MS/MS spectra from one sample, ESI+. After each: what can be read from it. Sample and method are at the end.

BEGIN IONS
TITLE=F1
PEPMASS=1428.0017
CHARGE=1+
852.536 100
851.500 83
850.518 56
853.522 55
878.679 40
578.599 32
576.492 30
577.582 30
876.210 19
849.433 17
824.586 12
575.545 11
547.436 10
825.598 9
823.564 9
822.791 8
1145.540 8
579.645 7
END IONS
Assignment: Ion formula probably C79H145O17P2+. This ion alone may not settle the call. Much of the strong signal is not assigned to this ion. Retention time: 1509 s.

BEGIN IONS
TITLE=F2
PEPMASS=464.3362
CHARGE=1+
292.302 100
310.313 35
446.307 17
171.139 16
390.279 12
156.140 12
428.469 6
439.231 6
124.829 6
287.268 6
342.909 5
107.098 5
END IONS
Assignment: Low-mass fragments fit 171.139 C10H19O2+, 156.140 C9H18NO+. No formula scored well. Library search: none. Retention time: 535 s.

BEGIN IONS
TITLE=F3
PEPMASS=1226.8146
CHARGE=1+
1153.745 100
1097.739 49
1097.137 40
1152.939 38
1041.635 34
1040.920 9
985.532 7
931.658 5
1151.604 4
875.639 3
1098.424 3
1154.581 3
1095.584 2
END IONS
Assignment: Ion formula probably C61H109N11NaO13+. Retention time: 1009 s.

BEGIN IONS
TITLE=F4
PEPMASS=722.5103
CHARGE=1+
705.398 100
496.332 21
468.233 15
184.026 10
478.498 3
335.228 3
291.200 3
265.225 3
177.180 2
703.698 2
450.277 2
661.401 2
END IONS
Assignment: Composition C37H72NO12+; not identified further. A better scan would help confirm this. Much of the strong signal is not assigned to this ion. Retention time: 820 s.

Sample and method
Organism: Homo sapiens
Mass spectrometer: LTQ Orbitrap Velos
Time: 48 h
Treatment: viral protein NSP6 plasmid
Strain: HEK293T
Material: cells
Dataset: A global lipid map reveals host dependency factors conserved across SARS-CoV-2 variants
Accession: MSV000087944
